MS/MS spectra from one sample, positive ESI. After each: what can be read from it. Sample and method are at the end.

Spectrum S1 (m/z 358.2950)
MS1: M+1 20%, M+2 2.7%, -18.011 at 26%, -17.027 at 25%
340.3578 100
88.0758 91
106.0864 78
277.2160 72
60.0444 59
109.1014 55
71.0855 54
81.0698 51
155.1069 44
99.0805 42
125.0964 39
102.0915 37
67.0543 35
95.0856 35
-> Best ion formula, uncertain: C20H40NO4+. RT 4.7 min. Collision energy 30.
Fragment ions: 277.2160 = C18H29O2+ loss of C2H11NO2; 155.1069 = C9H15O2+; 125.0964 = C8H13O+; 109.1014 = C8H13+; 99.0805 = C6H11O+; 95.0856 = C7H11+; 81.0698 = C6H9+; 71.0855 = C5H11+; 67.0543 = C5H7+

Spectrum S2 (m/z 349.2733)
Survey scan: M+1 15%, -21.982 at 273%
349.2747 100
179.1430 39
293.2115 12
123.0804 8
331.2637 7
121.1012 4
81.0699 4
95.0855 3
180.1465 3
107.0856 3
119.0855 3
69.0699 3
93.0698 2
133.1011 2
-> Tentatively 12,15-Epoxy-13,14-dimethyleicosa-10,12,14-trienoic acid, CCCCCc1oc(C=CCCCCCCCCC(=O)O)c(C)c1C or a related isomer (C22H36O3, [M+H]+). RT 4.7 min. Collision energy 30.
Structure candidates for C22H36O3 [M+H]+, most likely first: 12,15-Epoxy-13,14-dimethyleicosa-10,12,14-trienoic acid, CCCCCc1oc(C=CCCCCCCCCC(=O)O)c(C)c1C (0.28); other (0.72)
Fragment ions: 349.2747 = precursor; 331.2637 = C22H35O2+ loss of H2O; 293.2115 = C18H29O3+ loss of C4H8; 179.1430 = C12H19O+; 133.1011 = C10H13+; 123.0804 = C8H11O+; 121.1012 = C9H13+; 119.0855 = C9H11+; 107.0856 = C8H11+; 95.0855 = C7H11+; 93.0698 = C7H9+; 81.0699 = C6H9+; 69.0699 = C5H9+

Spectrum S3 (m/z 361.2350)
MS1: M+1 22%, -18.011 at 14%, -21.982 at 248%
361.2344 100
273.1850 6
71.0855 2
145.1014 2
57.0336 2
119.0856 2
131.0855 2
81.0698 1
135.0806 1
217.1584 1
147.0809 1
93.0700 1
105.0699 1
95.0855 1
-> Composition C20H34NaO4+; not identified further. A better scan would help confirm this. RT 4.7 min. Collision energy 30.
Fragment ions: 361.2344 = precursor; 273.1850 = C18H25O2+ loss of C2H9NaO2; 217.1584 = C15H21O+; 147.0809 = C10H11O+; 145.1014 = C11H13+; 135.0806 = C9H11O+; 131.0855 = C10H11+; 119.0856 = C9H11+; 105.0699 = C8H9+; 95.0855 = C7H11+; 93.0700 = C7H9+; 81.0698 = C6H9+; 71.0855 = C5H11+; 57.0336 = C3H5O+

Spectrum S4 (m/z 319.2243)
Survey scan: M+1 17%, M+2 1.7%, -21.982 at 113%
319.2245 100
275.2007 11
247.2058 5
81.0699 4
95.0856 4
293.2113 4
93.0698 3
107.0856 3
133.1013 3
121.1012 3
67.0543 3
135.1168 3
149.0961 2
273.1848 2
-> Composition C18H32NaO3+; not identified further. Another ion of the same compound would help confirm this. RT 4.7 min. Collision energy 30.
Fragment ions: 319.2245 = precursor; 247.2058 = C17H27O+ loss of CH5NaO2; 149.0961 = C10H13O+; 135.1168 = C10H15+; 133.1013 = C10H13+; 121.1012 = C9H13+; 107.0856 = C8H11+; 95.0856 = C7H11+; 93.0698 = C7H9+; 81.0699 = C6H9+; 67.0543 = C5H7+

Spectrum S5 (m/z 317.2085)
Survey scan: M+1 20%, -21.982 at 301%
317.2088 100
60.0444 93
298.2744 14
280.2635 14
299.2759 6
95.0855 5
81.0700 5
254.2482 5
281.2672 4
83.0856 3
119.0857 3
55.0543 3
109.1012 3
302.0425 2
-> Composition C18H30NaO3+; not identified further. Another ion of the same compound would help confirm this. RT 4.7 min. Collision energy 30.

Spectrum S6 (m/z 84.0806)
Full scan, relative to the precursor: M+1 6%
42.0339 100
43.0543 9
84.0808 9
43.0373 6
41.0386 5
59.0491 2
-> Ion C5H10N+, likely [M+H]+ of C5H9N; structure open. Likely class: Organonitrogen compounds. RT 4.7 min. Collision energy 30.
Structure candidates for C5H9N [M+H]+, most likely first: Isovaleronitrile, CC(C)CC#N (0.32); other (0.68)
Fragment ions: 84.0808 = precursor; 43.0543 = C3H7+ loss of C2H3N; 42.0339 = C2H4N+ loss of C3H6; 41.0386 = C3H5+ loss of C2H5N

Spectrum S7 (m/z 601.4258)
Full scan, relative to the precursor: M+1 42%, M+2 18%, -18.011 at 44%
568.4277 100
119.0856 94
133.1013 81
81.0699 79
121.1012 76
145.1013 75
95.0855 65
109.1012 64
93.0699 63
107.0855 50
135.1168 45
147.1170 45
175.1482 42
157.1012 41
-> Composition C40H57O4+; not identified further. Likely class: Prenol lipids. RT 4.7 min. Collision energy 30.
Fragment ions: 175.1482 = C13H19+; 157.1012 = C12H13+; 147.1170 = C11H15+; 145.1013 = C11H13+; 135.1168 = C10H15+; 133.1013 = C10H13+; 121.1012 = C9H13+; 119.0856 = C9H11+; 109.1012 = C8H13+; 107.0855 = C8H11+; 95.0855 = C7H11+; 93.0699 = C7H9+; 81.0699 = C6H9+

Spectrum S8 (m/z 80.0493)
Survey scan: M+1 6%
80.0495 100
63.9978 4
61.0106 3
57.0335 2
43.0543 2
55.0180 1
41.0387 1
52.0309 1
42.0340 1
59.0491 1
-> Best ion formula, uncertain: C5H6N+. RT 4.7 min. Collision energy 30.

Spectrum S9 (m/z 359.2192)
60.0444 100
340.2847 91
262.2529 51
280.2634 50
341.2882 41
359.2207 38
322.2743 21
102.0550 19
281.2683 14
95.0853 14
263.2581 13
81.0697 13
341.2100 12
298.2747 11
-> Composition C20H32NaO4+; not identified further. Another ion of the same compound would help confirm this. Much of the strong signal is not assigned to this ion. The spectrum may be mixed. RT 4.7 min. Collision energy 30.

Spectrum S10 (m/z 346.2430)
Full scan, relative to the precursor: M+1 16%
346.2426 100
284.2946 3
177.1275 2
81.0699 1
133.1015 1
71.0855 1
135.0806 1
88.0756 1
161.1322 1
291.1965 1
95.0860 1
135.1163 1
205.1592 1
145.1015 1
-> Fragments with one fitting formula: 145.1015 C11H13+, 135.0806 C9H11O+, 133.1015 C10H13+, 95.0860 C7H11+, 88.0756 C4H10NO+, 81.0699 C6H9+, 71.0855 C5H11+. RT 4.8 min. Collision energy 30.

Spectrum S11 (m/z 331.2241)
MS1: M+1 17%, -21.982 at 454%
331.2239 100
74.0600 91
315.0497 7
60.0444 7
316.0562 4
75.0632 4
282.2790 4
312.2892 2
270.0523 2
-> Composition C19H32NaO3+; not identified further. Another ion of the same compound would help confirm this. RT 4.8 min. Collision energy 30.

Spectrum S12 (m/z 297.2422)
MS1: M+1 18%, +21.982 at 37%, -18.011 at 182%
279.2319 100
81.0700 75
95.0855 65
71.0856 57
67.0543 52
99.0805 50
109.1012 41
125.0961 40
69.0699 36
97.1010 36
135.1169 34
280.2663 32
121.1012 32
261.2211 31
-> Losses from the precursor: H2O to 279.2319, 2 H2O to 261.2211. Fragments with one fitting formula: 135.1169 C10H15+, 125.0961 C8H13O+, 121.1012 C9H13+, 109.1012 C8H13+, 99.0805 C6H11O+, 97.1010 C7H13+, 95.0855 C7H11+, 81.0700 C6H9+, 71.0856 C5H11+, 69.0699 C5H9+, 67.0543 C5H7+. RT 4.8 min. Collision energy 30.

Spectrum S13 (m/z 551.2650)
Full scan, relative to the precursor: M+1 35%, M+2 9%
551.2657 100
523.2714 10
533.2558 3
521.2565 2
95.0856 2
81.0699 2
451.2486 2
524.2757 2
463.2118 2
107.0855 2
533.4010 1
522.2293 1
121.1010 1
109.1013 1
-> Losses from the precursor: H2O to 533.2558, CO to 523.2714. Fragments with one fitting formula: 121.1010 C9H13+, 109.1013 C8H13+, 107.0855 C8H11+, 95.0856 C7H11+, 81.0699 C6H9+. Tentative formulas, best first: C33H35N4O4+ (78% of fragment height). RT 4.8 min. Collision energy 30.

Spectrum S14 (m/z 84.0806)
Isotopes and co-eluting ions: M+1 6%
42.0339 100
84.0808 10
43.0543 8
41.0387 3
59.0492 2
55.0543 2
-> Ion C5H10N+, likely [M+H]+ of C5H9N; structure open. Likely class: Organonitrogen compounds. RT 4.8 min. Collision energy 30.
Structure candidates for C5H9N [M+H]+, most likely first: Isovaleronitrile, CC(C)CC#N (0.32); other (0.68)
Fragment ions: 84.0808 = precursor; 43.0543 = C3H7+ loss of C2H3N; 42.0339 = C2H4N+ loss of C3H6

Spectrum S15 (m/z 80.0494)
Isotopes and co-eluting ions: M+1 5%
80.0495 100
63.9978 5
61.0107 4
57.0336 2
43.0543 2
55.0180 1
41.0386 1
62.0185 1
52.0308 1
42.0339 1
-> Best ion formula, uncertain: C5H6N+. RT 4.8 min. Collision energy 30.

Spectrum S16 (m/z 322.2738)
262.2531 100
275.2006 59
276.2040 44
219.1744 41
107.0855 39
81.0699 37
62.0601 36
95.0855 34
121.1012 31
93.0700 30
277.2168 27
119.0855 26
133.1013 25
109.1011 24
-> A weak lead: NAE 18:3, C20H35NO2, [M+H]+. The spectrum may be mixed. RT 4.8 min. Collision energy 30.
Fragment ions: 277.2168 = C18H29O2+ loss of C2H7N; 262.2531 = C18H32N+ loss of C2H4O2; 219.1744 = C15H23O+; 133.1013 = C10H13+; 121.1012 = C9H13+; 119.0855 = C9H11+; 109.1011 = C8H13+; 107.0855 = C8H11+; 95.0855 = C7H11+; 93.0700 = C7H9+; 81.0699 = C6H9+; 62.0601 = C2H8NO+

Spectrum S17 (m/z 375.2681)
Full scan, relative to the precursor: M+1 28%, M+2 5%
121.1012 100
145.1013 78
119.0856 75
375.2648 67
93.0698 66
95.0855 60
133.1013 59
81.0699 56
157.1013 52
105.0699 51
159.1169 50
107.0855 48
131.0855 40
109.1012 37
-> Fragments with one fitting formula: 159.1169 C12H15+, 157.1013 C12H13+, 145.1013 C11H13+, 133.1013 C10H13+, 131.0855 C10H11+, 121.1012 C9H13+, 119.0856 C9H11+, 109.1012 C8H13+, 107.0855 C8H11+, 105.0699 C8H9+, 95.0855 C7H11+, 93.0698 C7H9+, 81.0699 C6H9+. RT 4.8 min. Collision energy 30.

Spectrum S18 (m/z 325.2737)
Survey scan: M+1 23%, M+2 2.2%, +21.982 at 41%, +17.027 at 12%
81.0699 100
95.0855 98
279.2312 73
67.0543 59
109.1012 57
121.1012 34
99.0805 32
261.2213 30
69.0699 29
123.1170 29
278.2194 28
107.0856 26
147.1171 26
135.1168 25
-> Ion C20H37O3+, likely [M+H]+ of C20H36O3; structure open. Likely class: Fatty Acyls. RT 4.9 min. Collision energy 30.
Fragment ions: 279.2312 = C18H31O2+ loss of C2H6O; 261.2213 = C18H29O+ loss of C2H8O2; 147.1171 = C11H15+; 135.1168 = C10H15+; 123.1170 = C9H15+; 121.1012 = C9H13+; 109.1012 = C8H13+; 107.0856 = C8H11+; 99.0805 = C6H11O+; 95.0855 = C7H11+; 81.0699 = C6H9+; 69.0699 = C5H9+; 67.0543 = C5H7+

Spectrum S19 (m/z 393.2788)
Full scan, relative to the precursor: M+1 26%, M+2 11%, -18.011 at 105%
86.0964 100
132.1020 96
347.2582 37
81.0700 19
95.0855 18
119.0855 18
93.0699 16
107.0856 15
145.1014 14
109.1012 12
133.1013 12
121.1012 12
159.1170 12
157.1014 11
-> Fragments with one fitting formula: 159.1170 C12H15+, 157.1014 C12H13+, 145.1014 C11H13+, 133.1013 C10H13+, 132.1020 C6H14NO2+, 121.1012 C9H13+, 119.0855 C9H11+, 109.1012 C8H13+, 107.0856 C8H11+, 95.0855 C7H11+, 93.0699 C7H9+, 86.0964 C5H12N+, 81.0700 C6H9+. Possible markers: 86.0964 (leucine or isoleucine immonium). RT 4.9 min. Collision energy 30.

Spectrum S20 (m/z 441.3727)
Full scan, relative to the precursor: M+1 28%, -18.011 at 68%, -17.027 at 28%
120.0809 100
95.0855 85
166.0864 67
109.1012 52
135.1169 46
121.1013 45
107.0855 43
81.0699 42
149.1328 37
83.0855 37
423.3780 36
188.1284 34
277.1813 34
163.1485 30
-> Fragments with one fitting formula: 166.0864 C9H12NO2+, 163.1485 C12H19+, 149.1328 C11H17+, 135.1169 C10H15+, 121.1013 C9H13+, 120.0809 C8H10N+, 109.1012 C8H13+, 107.0855 C8H11+, 95.0855 C7H11+, 83.0855 C6H11+, 81.0699 C6H9+. Possible markers: 120.0809 (phenylalanine immonium). RT 4.9 min. Collision energy 30.

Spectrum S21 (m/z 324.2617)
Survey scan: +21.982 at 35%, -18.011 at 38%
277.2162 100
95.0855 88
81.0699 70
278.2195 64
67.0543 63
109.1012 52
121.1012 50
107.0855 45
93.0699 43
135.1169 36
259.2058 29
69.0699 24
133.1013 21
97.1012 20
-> Losses from the precursor: C2H6O to 278.2195. Fragments with one fitting formula: 121.1012 C9H13+, 109.1012 C8H13+, 107.0855 C8H11+, 97.1012 C7H13+, 95.0855 C7H11+, 93.0699 C7H9+, 81.0699 C6H9+, 69.0699 C5H9+, 67.0543 C5H7+. RT 4.9 min. Collision energy 30.

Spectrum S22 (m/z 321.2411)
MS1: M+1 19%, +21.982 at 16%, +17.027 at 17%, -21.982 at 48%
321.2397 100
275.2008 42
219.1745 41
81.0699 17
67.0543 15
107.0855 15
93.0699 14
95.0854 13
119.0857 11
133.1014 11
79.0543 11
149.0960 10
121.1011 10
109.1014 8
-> Fragments with one fitting formula: 149.0960 C10H13O+, 133.1014 C10H13+, 121.1011 C9H13+, 119.0857 C9H11+, 109.1014 C8H13+, 107.0855 C8H11+, 95.0854 C7H11+, 93.0699 C7H9+, 81.0699 C6H9+, 79.0543 C6H7+, 67.0543 C5H7+. RT 4.9 min. Collision energy 30.

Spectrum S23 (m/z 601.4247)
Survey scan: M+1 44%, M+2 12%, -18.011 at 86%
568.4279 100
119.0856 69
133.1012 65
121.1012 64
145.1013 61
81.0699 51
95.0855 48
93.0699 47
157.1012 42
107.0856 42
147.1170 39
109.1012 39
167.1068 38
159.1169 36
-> Composition C40H57O4+; not identified further. Likely class: Prenol lipids. RT 4.9 min. Collision energy 30.
Fragment ions: 167.1068 = C10H15O2+; 159.1169 = C12H15+; 157.1012 = C12H13+; 147.1170 = C11H15+; 145.1013 = C11H13+; 133.1012 = C10H13+; 121.1012 = C9H13+; 119.0856 = C9H11+; 109.1012 = C8H13+; 107.0856 = C8H11+; 95.0855 = C7H11+; 93.0699 = C7H9+; 81.0699 = C6H9+

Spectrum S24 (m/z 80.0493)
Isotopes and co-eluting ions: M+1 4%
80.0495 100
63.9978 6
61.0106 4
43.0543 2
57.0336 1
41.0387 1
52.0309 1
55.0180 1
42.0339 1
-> Best ion formula, uncertain: C5H6N+. RT 4.9 min. Collision energy 30.

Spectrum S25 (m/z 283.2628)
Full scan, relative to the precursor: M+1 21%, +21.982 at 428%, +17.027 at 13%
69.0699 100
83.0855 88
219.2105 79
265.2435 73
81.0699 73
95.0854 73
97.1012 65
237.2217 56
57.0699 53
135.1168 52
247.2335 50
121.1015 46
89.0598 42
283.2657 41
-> Composition C18H35O2+; not identified further. Likely class: Fatty Acyls. RT 5.0 min. Collision energy 30.
Fragment ions: 283.2657 = precursor; 237.2217 = C16H29O+ loss of C2H6O; 219.2105 = C16H27+ loss of C2H8O2; 135.1168 = C10H15+; 121.1015 = C9H13+; 97.1012 = C7H13+; 95.0854 = C7H11+; 83.0855 = C6H11+; 81.0699 = C6H9+; 69.0699 = C5H9+; 57.0699 = C4H9+

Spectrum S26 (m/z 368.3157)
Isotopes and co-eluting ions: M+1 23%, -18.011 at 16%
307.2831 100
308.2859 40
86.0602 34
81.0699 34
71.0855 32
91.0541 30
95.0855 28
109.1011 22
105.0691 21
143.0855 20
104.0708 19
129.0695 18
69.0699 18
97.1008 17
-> Composition C22H42NO3+; not identified further. A better scan would help confirm this. RT 5.0 min. Collision energy 30.
Fragment ions: 143.0855 = C11H11+; 129.0695 = C10H9+; 109.1011 = C8H13+; 105.0691 = C8H9+; 97.1008 = C7H13+; 95.0855 = C7H11+; 91.0541 = C7H7+; 81.0699 = C6H9+; 71.0855 = C5H11+; 69.0699 = C5H9+

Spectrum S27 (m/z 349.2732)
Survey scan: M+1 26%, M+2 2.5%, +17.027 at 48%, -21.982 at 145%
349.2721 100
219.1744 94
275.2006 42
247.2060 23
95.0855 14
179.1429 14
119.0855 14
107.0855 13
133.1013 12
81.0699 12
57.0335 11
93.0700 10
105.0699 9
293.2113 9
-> Best ion formula, uncertain: C22H37O3+. RT 5.0 min. Collision energy 30.
Fragment ions: 349.2721 = precursor; 293.2113 = C18H29O3+ loss of C4H8; 275.2006 = C18H27O2+ loss of C4H10O; 247.2060 = C17H27O+; 219.1744 = C15H23O+; 179.1429 = C12H19O+; 133.1013 = C10H13+; 119.0855 = C9H11+; 107.0855 = C8H11+; 105.0699 = C8H9+; 95.0855 = C7H11+; 93.0700 = C7H9+; 81.0699 = C6H9+; 57.0335 = C3H5O+

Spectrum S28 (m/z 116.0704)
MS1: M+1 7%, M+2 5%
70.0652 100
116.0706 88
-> Ion C5H10NO2+, likely [M+H]+ of C5H9NO2; structure open. Likely class: Carboxylic acids and derivatives. RT 5.0 min. Collision energy 30.
Structure candidates for C5H9NO2 [M+H]+, most likely first: Proline, O=C(O)C1CCCN1 (0.34); 2-amino-3-methylbut-3-enoic acid, C=C(C)C(N)C(=O)O (0.03); other (0.63)
Fragment ions: 116.0706 = precursor; 70.0652 = C4H8N+ loss of CH2O2

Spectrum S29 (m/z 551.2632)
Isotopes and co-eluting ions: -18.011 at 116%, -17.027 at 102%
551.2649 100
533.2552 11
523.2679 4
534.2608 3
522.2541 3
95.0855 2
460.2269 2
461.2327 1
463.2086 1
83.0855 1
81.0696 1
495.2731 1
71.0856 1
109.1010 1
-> Ion C33H35N4O4+, likely [M+H]+ of C33H34N4O4; structure open. Likely class: Tetrapyrroles and derivatives. A better scan would help confirm this. RT 5.0 min. Collision energy 30.
Fragment ions: 551.2649 = precursor; 533.2552 = C33H33N4O3+ loss of H2O; 461.2327 = C30H29N4O+ loss of C3H6O3; 460.2269 = C32H30NO2+ loss of CH5N3O2; 109.1010 = C8H13+; 95.0855 = C7H11+; 83.0855 = C6H11+; 81.0696 = C6H9+; 71.0856 = C5H11+

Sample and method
Organism or sample type: Medicago sativa (alfalfa silage)
MS platform: Thermo Orbitrap Exploris 120
Method: positive mode
Treatment: no inoculation (water spray control)
Material: alfalfa silage
Run details: chromatography: Reversed phase; Phenomenex Kinetex HILIC (50 x 2.1 mm, 2.6 μm); sample source: CK Silage; factor: No inoculation
Study: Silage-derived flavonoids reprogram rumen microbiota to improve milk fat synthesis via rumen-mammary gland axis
